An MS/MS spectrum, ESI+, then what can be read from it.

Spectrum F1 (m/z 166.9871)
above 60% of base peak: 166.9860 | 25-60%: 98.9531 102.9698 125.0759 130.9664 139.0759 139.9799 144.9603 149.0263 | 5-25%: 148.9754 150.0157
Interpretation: Reads as inorganic or metal-containing ion. Estimated probability 0.65. It comes off at 1.1 min.

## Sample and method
Source: Homo sapiens
Acquired on: maXis
Study design: Skin swabs from a single volunteer were collected at psoriasis lesions and at nearby healthy skin to compare skin metabolites. The design is a pilot observational comparison of lesional versus healthy skin, with blanks and empty swabs.
Sample: clinical group: psoriasis; extract: ethanol-water (1:1); material: skin swab; method: C18 reverse phase, ESI positive, maXis
Dataset: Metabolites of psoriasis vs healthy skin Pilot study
